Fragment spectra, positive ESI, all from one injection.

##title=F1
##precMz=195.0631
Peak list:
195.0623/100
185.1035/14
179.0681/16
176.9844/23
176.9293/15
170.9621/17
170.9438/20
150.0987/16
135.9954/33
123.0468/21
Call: Ion formula probably C8H12NaO4+. This scan alone may not settle the call. It comes off at 106 s.

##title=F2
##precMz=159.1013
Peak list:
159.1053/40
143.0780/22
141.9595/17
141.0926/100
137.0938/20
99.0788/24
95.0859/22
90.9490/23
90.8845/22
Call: Likely formula C8H14O3 ([M+H]+, ion C8H15O3+). It comes off at 93 s.
Assigned peaks: 95.0859 = C7H11+ loss of CH2O2 + H2O | 99.0788 = C6H11O+ loss of C2H4O2 | 141.0926 = C8H13O2+ loss of H2O
Candidates for C8H14O3 [M+H]+, with the chance of each: 2-butyl-2-hydroxyoxolan-3-one, CCCCC1(O)OCCC1=O 8% | 3-Oxooctanoic acid, CCCCCC(=O)CC(=O)O 4% | 3,4-diethyl-4-hydroxyoxolan-2-one, CCC1C(=O)OCC1(O)CC 3% | not listed 85%

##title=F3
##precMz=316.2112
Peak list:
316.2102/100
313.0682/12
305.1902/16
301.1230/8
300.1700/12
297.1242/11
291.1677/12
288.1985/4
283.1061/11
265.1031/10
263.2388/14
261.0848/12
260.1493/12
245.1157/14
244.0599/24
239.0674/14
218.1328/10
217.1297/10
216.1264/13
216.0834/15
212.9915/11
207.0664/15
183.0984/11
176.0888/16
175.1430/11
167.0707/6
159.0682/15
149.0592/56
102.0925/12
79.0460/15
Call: Ion formula probably C16H30NO5+. This scan alone may not settle the call. It comes off at 112 s.

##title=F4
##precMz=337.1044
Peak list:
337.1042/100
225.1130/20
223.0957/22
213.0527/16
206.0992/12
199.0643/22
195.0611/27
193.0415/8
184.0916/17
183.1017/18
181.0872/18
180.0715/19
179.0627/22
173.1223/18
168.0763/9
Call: Ion formula probably C18H18NaO5+. Another ion of the same compound would help confirm this. It comes off at 93 s.

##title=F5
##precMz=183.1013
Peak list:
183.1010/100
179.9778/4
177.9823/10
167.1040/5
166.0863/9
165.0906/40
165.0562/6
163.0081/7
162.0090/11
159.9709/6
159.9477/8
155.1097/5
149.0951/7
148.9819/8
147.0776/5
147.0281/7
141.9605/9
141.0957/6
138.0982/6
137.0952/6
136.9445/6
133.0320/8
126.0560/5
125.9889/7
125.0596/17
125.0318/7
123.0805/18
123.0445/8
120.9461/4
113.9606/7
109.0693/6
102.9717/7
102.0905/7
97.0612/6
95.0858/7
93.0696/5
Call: Likely formula C10H14O3 ([M+H]+, ion C10H15O3+). It comes off at 113 s.

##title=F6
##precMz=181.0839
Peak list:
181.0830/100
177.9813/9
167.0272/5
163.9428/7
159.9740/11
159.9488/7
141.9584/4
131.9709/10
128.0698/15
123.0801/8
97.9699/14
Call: Ion formula C8H14NaO3+; adduct and structure open. Another ion of the same compound would help confirm this. It comes off at 99 s.

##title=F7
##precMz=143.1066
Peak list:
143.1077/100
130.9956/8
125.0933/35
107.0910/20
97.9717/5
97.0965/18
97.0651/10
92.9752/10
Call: Ion formula C8H15O2+; adduct and structure open. This scan alone may not settle the call. It comes off at 79 s.

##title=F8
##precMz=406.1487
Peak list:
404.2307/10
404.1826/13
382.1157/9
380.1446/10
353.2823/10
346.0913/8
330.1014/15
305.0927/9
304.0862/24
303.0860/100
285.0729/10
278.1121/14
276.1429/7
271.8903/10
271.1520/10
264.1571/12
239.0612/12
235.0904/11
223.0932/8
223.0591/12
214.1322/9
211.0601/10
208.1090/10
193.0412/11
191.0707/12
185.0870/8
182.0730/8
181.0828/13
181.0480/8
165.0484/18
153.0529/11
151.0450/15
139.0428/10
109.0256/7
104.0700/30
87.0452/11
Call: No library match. No confident formula. Fragments with one fitting formula: 104.0700 C4H10NO2+, 87.0452 C4H7O2+. It comes off at 120 s.

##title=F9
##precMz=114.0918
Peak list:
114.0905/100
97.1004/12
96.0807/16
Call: Likely formula C6H11NO ([M+H]+, ion C6H12NO+). This scan alone may not settle the call. It comes off at 116 s.
Assigned peaks: 96.0807 = C6H10N+ loss of H2O | 114.0905 = C6H12NO+ precursor

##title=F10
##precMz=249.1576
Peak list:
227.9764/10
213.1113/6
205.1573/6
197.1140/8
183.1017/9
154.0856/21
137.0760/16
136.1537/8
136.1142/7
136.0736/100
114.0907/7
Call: Ion formula probably C12H22N2NaO2+. It comes off at 83 s.
Assigned peaks: 114.0907 = C6H12NO+ | 136.0736 = C6H11NNaO+

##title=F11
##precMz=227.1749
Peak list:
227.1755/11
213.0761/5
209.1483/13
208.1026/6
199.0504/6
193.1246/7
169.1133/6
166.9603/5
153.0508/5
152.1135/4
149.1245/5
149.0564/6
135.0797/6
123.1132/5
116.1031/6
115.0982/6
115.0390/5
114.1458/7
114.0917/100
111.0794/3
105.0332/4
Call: Ion formula C12H23N2O2+; adduct and structure open. This scan alone may not settle the call. It comes off at 85 s.
Assigned peaks: 105.0332 = C7H5O+ | 114.0917 = C6H12NO+ | 135.0797 = C9H11O+ loss of C3H12N2O | 227.1755 = C12H23N2O2+ precursor

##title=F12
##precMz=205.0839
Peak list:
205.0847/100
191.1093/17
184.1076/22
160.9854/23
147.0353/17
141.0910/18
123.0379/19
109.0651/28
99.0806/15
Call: Ion formula C10H14NaO3+; adduct and structure open. Another ion of the same compound would help confirm this. It comes off at 112 s.

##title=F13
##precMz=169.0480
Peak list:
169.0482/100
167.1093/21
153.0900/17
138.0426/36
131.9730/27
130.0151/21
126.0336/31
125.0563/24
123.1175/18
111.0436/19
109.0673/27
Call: Ion formula probably C8H9O4+. This scan alone may not settle the call. It comes off at 115 s.

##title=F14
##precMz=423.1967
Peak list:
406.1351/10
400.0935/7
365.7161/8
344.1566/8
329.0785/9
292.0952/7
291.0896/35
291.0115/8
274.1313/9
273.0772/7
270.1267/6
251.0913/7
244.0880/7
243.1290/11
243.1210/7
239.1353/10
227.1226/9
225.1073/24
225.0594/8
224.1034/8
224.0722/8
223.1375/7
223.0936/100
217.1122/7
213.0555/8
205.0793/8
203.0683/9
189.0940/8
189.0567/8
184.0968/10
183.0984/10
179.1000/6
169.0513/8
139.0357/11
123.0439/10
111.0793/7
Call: Ion formula probably C20H32NaO8+. This scan alone may not settle the call. It comes off at 115 s.
Assigned peaks: 123.0439 = C7H7O2+ | 139.0357 = C5H8NaO3+ | 169.0513 = C8H9O4+ | 183.0984 = C8H16NaO3+ | 189.0567 = C11H9O3+ | 213.0555 = C13H9O3+ | 223.0936 = C10H16NaO4+ | 225.0594 = C7H13O8+ | 225.1073 = C10H18NaO4+

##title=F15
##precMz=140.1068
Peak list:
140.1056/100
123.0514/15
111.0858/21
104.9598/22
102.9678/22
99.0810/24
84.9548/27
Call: Ion formula probably C8H14NO+. It comes off at 109 s.

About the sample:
Acquired on: maXis
Study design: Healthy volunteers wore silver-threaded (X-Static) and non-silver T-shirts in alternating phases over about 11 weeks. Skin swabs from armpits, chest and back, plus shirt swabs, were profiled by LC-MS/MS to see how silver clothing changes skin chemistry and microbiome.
Run type: blank
Method: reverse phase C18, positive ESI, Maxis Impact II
Dataset: Lululemon clothes study
Keywords: clothes, beauty
MassIVE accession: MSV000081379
